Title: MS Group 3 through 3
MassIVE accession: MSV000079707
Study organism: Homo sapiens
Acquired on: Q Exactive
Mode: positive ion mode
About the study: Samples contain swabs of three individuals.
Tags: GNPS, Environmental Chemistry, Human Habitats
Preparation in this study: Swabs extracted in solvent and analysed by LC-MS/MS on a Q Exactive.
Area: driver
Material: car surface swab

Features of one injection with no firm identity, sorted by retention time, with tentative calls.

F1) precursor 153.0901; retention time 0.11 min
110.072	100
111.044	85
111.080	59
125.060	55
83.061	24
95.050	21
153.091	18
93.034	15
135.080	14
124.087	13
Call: Precursor loses H2O to 135.080, C2H4 to 125.060, C2H2O to 111.080, C3H6 to 111.044. Fragments with one fitting formula: 125.060 C7H9O2+, 124.087 C6H10N3+, 111.044 C6H7O2+, 95.050 C6H7O+, 93.034 C6H5O+, 83.061 C4H7N2+. No formula scored well. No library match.

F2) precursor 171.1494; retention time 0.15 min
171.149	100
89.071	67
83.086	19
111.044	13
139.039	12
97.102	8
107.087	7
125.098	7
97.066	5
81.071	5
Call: Ion C9H19N2O+, likely [M+H]+ of C9H18N2O; structure open.
Ranked candidates for C9H18N2O [M+H]+: 3-Cyclohexyl-1,1-dimethylurea, CN(C)C(=O)NC1CCCCC1 25% | 1-Cyclohexyl-3-ethylurea, CCNC(=O)NC1CCCCC1 5% | something else 70%
Peaks: 83.086 = C6H11+ | 89.071 = C3H9N2O+ | 97.102 = C7H13+ | 171.149 = precursor

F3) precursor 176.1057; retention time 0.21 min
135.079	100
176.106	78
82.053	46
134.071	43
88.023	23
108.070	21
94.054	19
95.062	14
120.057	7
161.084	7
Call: Fragments with one fitting formula: 134.071 C7H8N3+. No formula scored well. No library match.

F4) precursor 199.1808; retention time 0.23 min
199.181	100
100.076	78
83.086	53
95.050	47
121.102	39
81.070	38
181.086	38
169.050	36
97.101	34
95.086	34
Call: Ion formula probably C11H23N2O+. The call may need more than this one scan.
Peaks: 81.070 = C6H9+ | 83.086 = C6H11+ | 95.050 = C6H7O+ | 95.086 = C7H11+ | 97.101 = C7H13+ | 100.076 = C5H10NO+ | 121.102 = C9H13+ | 199.181 = precursor

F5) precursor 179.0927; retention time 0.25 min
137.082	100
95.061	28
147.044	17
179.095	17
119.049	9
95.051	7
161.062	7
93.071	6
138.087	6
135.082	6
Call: Ion formula probably C8H11N4O+. This scan alone may not settle the call.
Peaks: 95.061 = C5H7N2+ | 137.082 = C6H9N4+ | 179.095 = precursor

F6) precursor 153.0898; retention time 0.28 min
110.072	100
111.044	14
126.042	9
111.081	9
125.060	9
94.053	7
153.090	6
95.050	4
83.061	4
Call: Ion C9H13O2+, likely [M+H]+ of C9H12O2; structure open.

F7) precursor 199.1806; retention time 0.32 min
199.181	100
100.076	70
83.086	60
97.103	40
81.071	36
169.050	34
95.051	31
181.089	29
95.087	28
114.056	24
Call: Ion formula probably C11H23N2O+. The call may need more than this one scan.

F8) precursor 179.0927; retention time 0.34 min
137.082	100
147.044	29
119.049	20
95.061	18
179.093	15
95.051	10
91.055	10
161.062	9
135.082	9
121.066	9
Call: Ion C8H11N4O+, likely [M+H]+ of C8H10N4O; structure open. This scan alone may not settle the call.
Peaks: 95.061 = C5H7N2+ | 137.082 = C6H9N4+ | 147.044 = C7H5N3O+• | 179.093 = precursor

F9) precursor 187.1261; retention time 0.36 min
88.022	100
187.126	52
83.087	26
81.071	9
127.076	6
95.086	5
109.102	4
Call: [M+H]+ of C9H18N2S; best candidate, uncertain: 3-cyclohexyl-1,1-dimethylthiourea, CN(C)C(=S)NC1CCCCC1.
Ranked candidates for C9H18N2S [M+H]+: 3-cyclohexyl-1,1-dimethylthiourea, CN(C)C(=S)NC1CCCCC1 65% | something else 35%
Peaks: 88.022 = C3H6NS+ | 95.086 = C7H11+ | 109.102 = C8H13+ | 187.126 = precursor

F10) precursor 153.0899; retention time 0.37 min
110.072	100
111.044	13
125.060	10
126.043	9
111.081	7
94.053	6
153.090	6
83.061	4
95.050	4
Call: Ion C9H13O2+, likely [M+H]+ of C9H12O2; structure open.

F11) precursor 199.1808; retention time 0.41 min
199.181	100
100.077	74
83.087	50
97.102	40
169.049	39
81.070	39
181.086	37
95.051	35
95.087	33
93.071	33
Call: Ion formula probably C11H23N2O+. The call may need more than this one scan.

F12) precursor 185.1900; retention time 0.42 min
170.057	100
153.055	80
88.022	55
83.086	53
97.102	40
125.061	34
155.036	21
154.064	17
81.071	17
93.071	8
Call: Ion C12H25O+, likely [M+H]+ of C12H24O; structure open. Much of the strong signal is not assigned to this ion.

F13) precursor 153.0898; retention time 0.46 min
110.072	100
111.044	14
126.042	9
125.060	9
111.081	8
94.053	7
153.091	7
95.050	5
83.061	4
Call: Ion C9H13O2+, likely [M+H]+ of C9H12O2; structure open.

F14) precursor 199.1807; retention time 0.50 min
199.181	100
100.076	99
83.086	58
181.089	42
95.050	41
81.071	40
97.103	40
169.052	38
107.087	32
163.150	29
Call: Ion formula probably C11H23N2O+. The call may need more than this one scan.

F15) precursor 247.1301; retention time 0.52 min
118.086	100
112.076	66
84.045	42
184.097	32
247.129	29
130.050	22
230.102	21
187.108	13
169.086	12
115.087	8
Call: Ion formula probably C10H19N2O5+. This scan alone may not settle the call.
Ranked candidates for C10H18N2O5 [M+H]+: gamma-glutamylvaline, CC(C)C(NC(=O)CCC(N)C(=O)O)C(=O)O 44% | 2-amino-5-[[(1S)-1-carboxybutyl]amino]-5-oxopentanoic acid, CCCC(NC(=O)CCC(N)C(=O)O)C(=O)O 5% | something else 51%
Peaks: 84.045 = C4H6NO+ | 112.076 = C6H10NO+ | 115.087 = C5H11N2O+ | 118.086 = C5H12NO2+ | 130.050 = C5H8NO3+ | 169.086 = C9H13O3+ | 184.097 = C9H14NO3+ | 187.108 = C8H15N2O3+ | 230.102 = C10H16NO5+ | 247.129 = precursor

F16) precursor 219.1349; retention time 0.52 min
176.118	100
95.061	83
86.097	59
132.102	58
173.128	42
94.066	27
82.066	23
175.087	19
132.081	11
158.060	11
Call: Composition C9H19N2O4+; not identified further. Class: Carboxylic acids and derivatives.
Peaks: 82.066 = C5H8N+ | 86.097 = C5H12N+ | 94.066 = C6H8N+ | 95.061 = C5H7N2+ | 132.102 = C6H14NO2+ | 173.128 = C8H17N2O2+

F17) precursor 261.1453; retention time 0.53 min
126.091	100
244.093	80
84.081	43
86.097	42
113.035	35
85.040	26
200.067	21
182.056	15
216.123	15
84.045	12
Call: Ion C11H21N2O5+, likely [M+H]+ of C11H20N2O5; structure open. Class: Carboxylic acids and derivatives. This scan alone may not settle the call.
Peaks: 84.045 = C4H6NO+ | 84.081 = C5H10N+ | 85.040 = C3H5N2O+ | 86.097 = C5H12N+ | 113.035 = C4H5N2O2+ | 126.091 = C7H12NO+ | 216.123 = C10H18NO4+

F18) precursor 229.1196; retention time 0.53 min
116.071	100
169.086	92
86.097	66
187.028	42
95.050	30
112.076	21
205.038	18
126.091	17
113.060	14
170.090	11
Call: Ion C10H17N2O4+, likely [M+H]+ of C10H16N2O4; structure open. This scan alone may not settle the call.
Ranked candidates for C10H16N2O4 [M+H]+: Pyroglutamylvaline, CC(C)C(NC(=O)C1CCC(=O)N1)C(=O)O 44% | 3-(3,6-dioxo-5-propan-2-ylpiperazin-2-yl)propanoic acid, CC(C)C1NC(=O)C(CCC(=O)O)NC1=O 3% | something else 53%
Peaks: 86.097 = C5H12N+ | 95.050 = C6H7O+ | 112.076 = C6H10NO+ | 113.060 = C6H9O2+ | 116.071 = C5H10NO2+ | 126.091 = C7H12NO+ | 169.086 = C9H13O3+

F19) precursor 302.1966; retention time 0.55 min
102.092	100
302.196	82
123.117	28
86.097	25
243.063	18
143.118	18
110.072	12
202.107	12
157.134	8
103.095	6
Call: Ion C15H28NO5+, likely [M+H]+ of C15H27NO5; structure open.
Ranked candidates for C15H27NO5 [M+H]+: CC1(C)CC(O)CC(C)(C)N1CCOC(=O)CCC(=O)O 23% | CC1(C)CC(OC(=O)CCC(=O)O)CC(C)(C)N1CCO 17% | something else 60%
Peaks: 86.097 = C5H12N+ | 102.092 = C5H12NO+ | 123.117 = C9H15+ | 202.107 = C9H16NO4+ | 302.196 = precursor

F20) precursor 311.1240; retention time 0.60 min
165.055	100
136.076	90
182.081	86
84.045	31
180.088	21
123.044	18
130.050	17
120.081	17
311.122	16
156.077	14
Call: Likely Glutamyltyrosine, NC(CCC(=O)NC(Cc1ccc(O)cc1)C(=O)O)C(=O)O (C14H18N2O6, [M+H]+). Class: Carboxylic acids and derivatives.
Ranked candidates for C14H18N2O6 [M+H]+: Glutamyltyrosine, NC(CCC(=O)NC(Cc1ccc(O)cc1)C(=O)O)C(=O)O 89% | something else 11%
Peaks: 84.045 = C4H6NO+ | 120.081 = C8H10N+ phenylalanine immonium | 123.044 = C7H7O2+ | 130.050 = C5H8NO3+ from *C(=O)CCC(N)C(=O)O | 136.076 = C8H10NO+ tyrosine immonium | 165.055 = C9H9O3+ from *C(Cc1ccc(O)cc1)C(=O)O | 182.081 = C9H12NO3+ from *NC(Cc1ccc(O)cc1)C(=O)O | 311.122 = precursor

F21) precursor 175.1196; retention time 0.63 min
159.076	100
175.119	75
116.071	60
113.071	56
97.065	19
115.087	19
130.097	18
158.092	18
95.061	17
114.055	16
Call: Ion C6H15N4O2+, likely [M+H]+ of C6H14N4O2; structure open.
Ranked candidates: Arginine, NC(N)=NCCCC(N)C(=O)O as [M+H]+ 34% | 2-amino-5-(cyanoamino)pentanoic acid, N#CNCCCC(N)C(=O)O as [M+NH4]+ 4% | something else 62%
Peaks: 95.061 = C5H7N2+ | 113.071 = C5H9N2O+ | 114.055 = C5H8NO2+ | 115.087 = C5H11N2O+ | 116.071 = C5H10NO2+ | 130.097 = C5H12N3O+ | 158.092 = C6H12N3O2+ | 175.119 = precursor

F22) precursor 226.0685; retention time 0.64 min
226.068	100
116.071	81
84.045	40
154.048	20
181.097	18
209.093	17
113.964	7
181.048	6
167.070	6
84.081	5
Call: Ion C8H13NNaO5+, likely [M+Na]+ of C8H13NO5; structure open. Class: Carboxylic acids and derivatives. Another ion of the same compound would help confirm this.
Peaks: 84.045 = C4H6NO+ | 84.081 = C5H10N+ | 116.071 = C5H10NO2+ | 154.048 = C5H9NNaO3+ | 181.048 = C7H10NaO4+ | 226.068 = precursor

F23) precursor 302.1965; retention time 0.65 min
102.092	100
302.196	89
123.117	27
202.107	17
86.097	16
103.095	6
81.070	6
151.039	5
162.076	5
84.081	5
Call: Ion formula probably C15H28NO5+.
Ranked candidates for C15H27NO5 [M+H]+: CC1(C)CC(O)CC(C)(C)N1CCOC(=O)CCC(=O)O 41% | CC1(C)CC(OC(=O)CCC(=O)O)CC(C)(C)N1CCO 8% | something else 51%
Peaks: 81.070 = C6H9+ | 84.081 = C5H10N+ | 86.097 = C5H12N+ | 102.092 = C5H12NO+ | 123.117 = C9H15+ | 151.039 = C8H7O3+ | 162.076 = C6H12NO4+ | 202.107 = C9H16NO4+ | 302.196 = precursor

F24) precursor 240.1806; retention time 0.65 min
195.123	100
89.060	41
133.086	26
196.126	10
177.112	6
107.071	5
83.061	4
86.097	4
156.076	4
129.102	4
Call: Likely 3,6,9,12-Tetraoxatetradecan-1-ol, CCOCCOCCOCCOCCO (C10H22O5, [M+NH4]+). Class: Organooxygen compounds.
Ranked candidates for C10H22O5 [M+NH4]+: 3,6,9,12-Tetraoxatetradecan-1-ol, CCOCCOCCOCCOCCO 71% | something else 29%
Peaks: 89.060 = C4H9O2+ | 107.071 = C4H11O3+ from *OCCOCCO | 177.112 = C8H17O4+ | 195.123 = C8H19O5+

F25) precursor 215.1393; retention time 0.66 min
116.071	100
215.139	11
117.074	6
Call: Ion C10H19N2O3+, likely [M+H]+ of C10H18N2O3; structure open. Class: Carboxylic acids and derivatives.
Peaks: 116.071 = C5H10NO2+ | 215.139 = precursor

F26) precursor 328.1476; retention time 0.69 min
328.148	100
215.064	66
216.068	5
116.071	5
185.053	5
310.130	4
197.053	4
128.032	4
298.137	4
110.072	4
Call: Ion formula probably C12H23N3NaO6+.
Peaks: 110.072 = C5H8N3+ | 116.071 = C5H10NO2+ | 128.032 = C3H7NNaO3+ | 185.053 = C5H10N2NaO4+ | 197.053 = C6H10N2NaO4+ | 215.064 = C6H12N2NaO5+ | 298.137 = C11H21N3NaO5+ | 328.148 = precursor

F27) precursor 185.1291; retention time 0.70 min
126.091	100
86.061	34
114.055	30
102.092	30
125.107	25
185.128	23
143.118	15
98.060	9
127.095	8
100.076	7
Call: Ion C9H17N2O2+, likely [M+H]+ of C9H16N2O2; structure open.
Ranked candidates for C9H16N2O2 [M+H]+: N-[3-(2-oxopyrrolidin-1-yl)propyl]acetamide, CC(=O)NCCCN1CCCC1=O 47% | something else 53%
Peaks: 86.061 = C4H8NO+ | 98.060 = C5H8NO+ | 100.076 = C5H10NO+ | 102.092 = C5H12NO+ | 114.055 = C5H8NO2+ | 126.091 = C7H12NO+ | 143.118 = C7H15N2O+ | 185.128 = precursor

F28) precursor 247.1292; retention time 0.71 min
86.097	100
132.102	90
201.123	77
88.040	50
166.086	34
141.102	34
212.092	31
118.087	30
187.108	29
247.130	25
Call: Ion C10H19N2O5+, likely [M+H]+ of C10H18N2O5; structure open. Class: Carboxylic acids and derivatives.
Ranked candidates for C10H18N2O5 [M+H]+: aspartylleucine, CC(C)CC(NC(=O)C(N)CC(=O)O)C(=O)O 30% | Asp-Ile, CCC(C)C(NC(=O)C(N)CC(=O)O)C(=O)O 23% | something else 47%
Peaks: 86.097 = C5H12N+ | 88.040 = C3H6NO2+ | 118.087 = C5H12NO2+ | 132.102 = C6H14NO2+ | 141.102 = C7H13N2O+ | 166.086 = C9H12NO2+ | 187.108 = C8H15N2O3+ | 201.123 = C9H17N2O3+ | 212.092 = C10H14NO4+ | 247.130 = precursor

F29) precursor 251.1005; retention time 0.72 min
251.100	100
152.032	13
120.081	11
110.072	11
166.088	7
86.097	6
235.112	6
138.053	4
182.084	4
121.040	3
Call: Ion formula probably C10H16N2NaO4+.

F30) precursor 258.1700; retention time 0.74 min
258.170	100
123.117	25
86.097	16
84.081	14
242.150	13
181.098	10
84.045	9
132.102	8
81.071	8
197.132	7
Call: Ion formula probably C13H24NO4+.
